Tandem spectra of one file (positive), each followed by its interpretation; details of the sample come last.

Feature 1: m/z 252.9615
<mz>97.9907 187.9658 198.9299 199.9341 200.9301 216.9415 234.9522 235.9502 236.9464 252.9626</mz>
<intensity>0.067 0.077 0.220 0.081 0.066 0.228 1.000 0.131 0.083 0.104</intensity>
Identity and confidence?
Reads as inorganic or metal-containing ion. This scan alone may not settle the call. Estimated probability 0.78. RT 0.7 min.

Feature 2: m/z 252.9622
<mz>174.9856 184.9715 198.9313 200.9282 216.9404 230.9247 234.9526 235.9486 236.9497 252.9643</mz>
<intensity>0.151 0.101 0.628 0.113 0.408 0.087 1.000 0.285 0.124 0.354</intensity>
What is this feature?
Reads as inorganic or metal-containing ion. This scan alone may not settle the call. Estimated probability 0.78. RT 1.2 min.

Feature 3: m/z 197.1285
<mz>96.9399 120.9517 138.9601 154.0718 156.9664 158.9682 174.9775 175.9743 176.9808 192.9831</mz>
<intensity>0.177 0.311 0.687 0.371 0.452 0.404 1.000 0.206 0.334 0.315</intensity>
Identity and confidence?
No annotation. RT 1.7 min.

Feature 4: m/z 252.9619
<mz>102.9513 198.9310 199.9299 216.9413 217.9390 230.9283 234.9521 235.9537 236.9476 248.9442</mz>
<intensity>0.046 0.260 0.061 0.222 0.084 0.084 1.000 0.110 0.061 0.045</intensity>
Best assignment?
Reads as inorganic or metal-containing ion. Estimated probability 0.80. RT 1.8 min.

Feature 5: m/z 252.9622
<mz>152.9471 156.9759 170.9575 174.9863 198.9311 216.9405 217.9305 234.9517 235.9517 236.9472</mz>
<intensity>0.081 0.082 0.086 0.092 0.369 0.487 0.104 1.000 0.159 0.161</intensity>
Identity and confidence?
Precursor loses H2O to 234.9517, 2 H2O to 216.9405, 3 H2O to 198.9311. RT 2.3 min.

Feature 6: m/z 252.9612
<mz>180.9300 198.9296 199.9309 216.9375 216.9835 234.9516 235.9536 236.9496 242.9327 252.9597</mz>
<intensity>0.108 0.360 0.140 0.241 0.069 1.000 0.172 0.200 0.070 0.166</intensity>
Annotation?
Precursor loses H2O to 234.9516, 3 H2O to 198.9296. RT 2.3 min.

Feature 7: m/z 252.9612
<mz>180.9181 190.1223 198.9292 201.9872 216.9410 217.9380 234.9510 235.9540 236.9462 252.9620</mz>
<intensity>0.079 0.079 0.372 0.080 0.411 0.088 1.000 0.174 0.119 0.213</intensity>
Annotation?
Precursor loses H2O to 234.9510, 2 H2O to 216.9410, 3 H2O to 198.9292. RT 2.4 min.

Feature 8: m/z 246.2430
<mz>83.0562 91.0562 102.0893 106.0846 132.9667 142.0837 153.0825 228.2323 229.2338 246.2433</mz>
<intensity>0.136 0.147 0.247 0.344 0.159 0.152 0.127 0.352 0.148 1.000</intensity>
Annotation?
The ion is C14H32NO2+. Much of the strong signal is not assigned to this ion. RT 4.5 min.

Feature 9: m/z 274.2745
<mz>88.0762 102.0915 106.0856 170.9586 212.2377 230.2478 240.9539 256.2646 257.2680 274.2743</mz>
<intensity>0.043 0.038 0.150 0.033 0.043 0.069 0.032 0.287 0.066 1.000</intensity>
<ion>"C4H10NO+" "C5H12NO+" "C4H12NO2+" "" "C14H30N+" "C14H32NO+" "" "C16H34NO+" "" "C16H36NO2+ precursor"</ion>
Which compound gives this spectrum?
The ion is C16H36NO2+. Estimated probability 0.97. RT 5.3 min.
Ranked candidates: Palmitic acid, CCCCCCCCCCCCCCCC(=O)O as [M+NH4]+ 0.25; Lauryldiethanolamine, CCCCCCCCCCCCN(CCO)CCO as [M+H]+ 0.14; not listed 0.61

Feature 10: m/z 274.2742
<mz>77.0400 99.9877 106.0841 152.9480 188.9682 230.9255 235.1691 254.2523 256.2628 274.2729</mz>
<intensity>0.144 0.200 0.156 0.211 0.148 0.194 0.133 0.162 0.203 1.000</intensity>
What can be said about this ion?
Best ion formula, uncertain: C16H36NO2+. Much of the strong signal is not assigned to this ion. RT 5.4 min.

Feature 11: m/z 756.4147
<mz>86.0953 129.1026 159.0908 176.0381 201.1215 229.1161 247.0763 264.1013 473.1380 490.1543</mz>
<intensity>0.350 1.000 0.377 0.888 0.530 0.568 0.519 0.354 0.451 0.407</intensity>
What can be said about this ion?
By mass alone: 86.0953 C5H12N+. RT 5.6 min.

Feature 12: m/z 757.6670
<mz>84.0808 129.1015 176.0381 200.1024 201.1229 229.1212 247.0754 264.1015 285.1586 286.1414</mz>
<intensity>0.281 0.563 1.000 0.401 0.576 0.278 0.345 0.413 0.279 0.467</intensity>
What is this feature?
By mass alone: 84.0808 C5H10N+. RT 5.7 min.

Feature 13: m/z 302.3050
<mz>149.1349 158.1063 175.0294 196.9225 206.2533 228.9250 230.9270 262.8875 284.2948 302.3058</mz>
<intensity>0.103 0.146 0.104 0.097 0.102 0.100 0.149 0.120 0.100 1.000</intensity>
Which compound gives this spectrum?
Best ion formula, uncertain: C18H40NO2+. RT 5.9 min.

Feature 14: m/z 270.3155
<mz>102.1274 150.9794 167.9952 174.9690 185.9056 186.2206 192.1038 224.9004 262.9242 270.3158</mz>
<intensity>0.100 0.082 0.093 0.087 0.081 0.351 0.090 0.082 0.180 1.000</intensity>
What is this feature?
The ion is C18H40N+. RT 6.1 min.

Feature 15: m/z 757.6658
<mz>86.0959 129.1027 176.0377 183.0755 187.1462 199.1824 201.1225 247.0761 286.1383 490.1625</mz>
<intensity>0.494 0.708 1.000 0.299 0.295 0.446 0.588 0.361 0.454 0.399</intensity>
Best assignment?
By mass alone: 86.0959 C5H12N+. RT 6.1 min.

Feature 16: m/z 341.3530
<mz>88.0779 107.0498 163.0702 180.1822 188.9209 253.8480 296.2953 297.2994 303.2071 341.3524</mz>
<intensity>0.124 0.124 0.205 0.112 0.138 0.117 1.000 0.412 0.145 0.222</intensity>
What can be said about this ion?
Best ion formula, uncertain: C21H45N2O+. This scan alone may not settle the call. Much of the strong signal is not assigned to this ion. RT 6.6 min.

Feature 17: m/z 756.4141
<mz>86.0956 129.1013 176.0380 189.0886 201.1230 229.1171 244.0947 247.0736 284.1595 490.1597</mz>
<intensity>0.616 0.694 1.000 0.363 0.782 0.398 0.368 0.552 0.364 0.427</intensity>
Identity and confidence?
By mass alone: 86.0956 C5H12N+. RT 6.6 min.

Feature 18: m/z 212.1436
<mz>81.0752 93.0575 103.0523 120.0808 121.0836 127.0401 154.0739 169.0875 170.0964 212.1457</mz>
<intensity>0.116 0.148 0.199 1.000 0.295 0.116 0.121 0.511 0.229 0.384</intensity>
<ion>"" "" "" "C8H10N+" "" "" "" "" "C12H12N+" "C15H18N+ precursor"</ion>
What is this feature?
Likely formula C15H17N ([M+H]+, ion C15H18N+). Estimated probability 0.88. RT 7.0 min.

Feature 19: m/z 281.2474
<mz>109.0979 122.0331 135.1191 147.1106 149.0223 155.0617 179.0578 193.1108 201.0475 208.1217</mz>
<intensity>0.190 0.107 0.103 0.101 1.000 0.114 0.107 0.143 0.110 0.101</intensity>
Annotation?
Best ion formula, uncertain: C18H33O2+. This scan alone may not settle the call. Much of the strong signal is not assigned to this ion. RT 7.5 min.

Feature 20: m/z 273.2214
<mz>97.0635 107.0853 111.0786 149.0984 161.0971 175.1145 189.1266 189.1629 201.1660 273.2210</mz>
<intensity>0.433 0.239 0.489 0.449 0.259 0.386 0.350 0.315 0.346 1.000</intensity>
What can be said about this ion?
Best ion formula, uncertain: C19H29O+. RT 8.1 min.

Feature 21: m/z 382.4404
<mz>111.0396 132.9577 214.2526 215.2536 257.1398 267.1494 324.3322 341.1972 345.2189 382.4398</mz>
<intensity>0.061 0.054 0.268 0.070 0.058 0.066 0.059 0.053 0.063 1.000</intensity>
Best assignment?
Best ion formula, uncertain: C26H56N+. RT 8.3 min.

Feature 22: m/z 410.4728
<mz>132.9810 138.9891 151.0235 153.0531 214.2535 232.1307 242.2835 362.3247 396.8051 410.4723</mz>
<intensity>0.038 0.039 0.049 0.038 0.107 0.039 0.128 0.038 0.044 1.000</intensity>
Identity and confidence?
Best ion formula, uncertain: C28H60N+. RT 8.7 min.

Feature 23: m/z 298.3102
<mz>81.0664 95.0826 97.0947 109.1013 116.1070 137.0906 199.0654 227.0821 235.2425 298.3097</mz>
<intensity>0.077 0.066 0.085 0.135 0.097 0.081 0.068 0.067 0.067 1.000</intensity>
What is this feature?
[M+H]+ of C19H39NO; a weak lead is Tridemorph, CCCCCCCCCCCCCN1CC(C)OC(C)C1 or something close to it. RT 8.7 min.

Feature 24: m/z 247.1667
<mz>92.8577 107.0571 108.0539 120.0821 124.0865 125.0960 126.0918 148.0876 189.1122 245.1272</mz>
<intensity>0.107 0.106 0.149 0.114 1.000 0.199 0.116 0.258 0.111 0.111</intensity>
<ion>"" "" "" "C8H10N+" "C6H10N3+" "" "" "C8H10N3+" "C10H13N4+" ""</ion>
Annotation?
The ion is C12H19N6+. This scan alone may not settle the call. Estimated probability 0.93. RT 9.0 min.

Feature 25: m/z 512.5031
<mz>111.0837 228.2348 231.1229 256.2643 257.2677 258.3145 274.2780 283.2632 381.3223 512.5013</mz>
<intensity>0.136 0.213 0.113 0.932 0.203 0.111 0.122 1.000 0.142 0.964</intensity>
<ion>"" "" "" "C16H34NO+" "" "" "" "C18H35O2+" "" "C32H66NO3+ precursor"</ion>
Which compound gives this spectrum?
Best ion formula, uncertain: C32H66NO3+. Estimated probability 0.68. RT 9.1 min.

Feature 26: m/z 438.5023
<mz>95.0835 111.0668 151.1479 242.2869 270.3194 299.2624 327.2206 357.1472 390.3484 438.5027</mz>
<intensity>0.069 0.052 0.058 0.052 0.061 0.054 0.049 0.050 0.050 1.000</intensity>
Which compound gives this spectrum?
Best ion formula, uncertain: C30H64N+. This scan alone may not settle the call. RT 9.2 min.

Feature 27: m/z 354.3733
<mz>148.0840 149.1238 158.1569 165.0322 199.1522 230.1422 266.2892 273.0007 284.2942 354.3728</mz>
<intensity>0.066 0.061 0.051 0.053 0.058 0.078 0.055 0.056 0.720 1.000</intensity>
<ion>"" "" "" "" "" "" "" "" "C18H38NO+" "C23H48NO+ precursor"</ion>
What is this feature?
Likely formula C23H47NO ([M+H]+, ion C23H48NO+). Estimated probability 0.83. RT 9.5 min.

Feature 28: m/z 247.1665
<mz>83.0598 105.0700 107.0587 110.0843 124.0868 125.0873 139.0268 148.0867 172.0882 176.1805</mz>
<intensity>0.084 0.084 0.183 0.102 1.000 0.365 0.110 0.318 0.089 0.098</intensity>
<ion>"C4H7N2+" "C8H9+" "" "" "C6H10N3+" "" "" "C8H10N3+" "C10H10N3+" ""</ion>
Identity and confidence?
Best ion formula, uncertain: C12H19N6+. Estimated probability 0.74. RT 9.5 min.

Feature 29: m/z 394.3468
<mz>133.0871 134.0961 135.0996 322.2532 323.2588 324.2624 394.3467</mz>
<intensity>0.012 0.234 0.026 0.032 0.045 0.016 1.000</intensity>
<ion>"" "C9H12N+" "" "C23H32N+ (piece *C(C)(C)c1ccc(Nc2ccc(C(C)(C)CC(C)(C)C)cc2)cc1)" "" "" "C28H44N+ precursor"</ion>
Identity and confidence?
Likely DODPA, CC(C)(C)CC(C)(C)c1ccc(Nc2ccc(C(C)(C)CC(C)(C)C)cc2)cc1 (C28H43N, [M+H]+). Likely class: Benzene and substituted derivatives. Estimated probability 0.70. RT 9.8 min.
Ranked candidates for C28H43N [M+H]+: DODPA, CC(C)(C)CC(C)(C)c1ccc(Nc2ccc(C(C)(C)CC(C)(C)C)cc2)cc1 0.70; CCCCCC(C)(C)c1ccc(Nc2ccc(C(C)(C)CCCCC)cc2)cc1 0.12; CCC(C)(C)C(C)(C)c1ccc(Nc2ccc(C(C)(C)C(C)(C)CC)cc2)cc1 0.04; not listed 0.14

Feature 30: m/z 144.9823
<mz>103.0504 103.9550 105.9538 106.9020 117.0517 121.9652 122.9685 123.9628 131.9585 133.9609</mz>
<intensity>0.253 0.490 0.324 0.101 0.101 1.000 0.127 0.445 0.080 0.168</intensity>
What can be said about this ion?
Reads as inorganic or metal-containing ion. Estimated probability 0.80. RT 14.0 min.

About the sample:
Instrument: maXis
Method: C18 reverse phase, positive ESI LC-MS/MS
Run type: blank
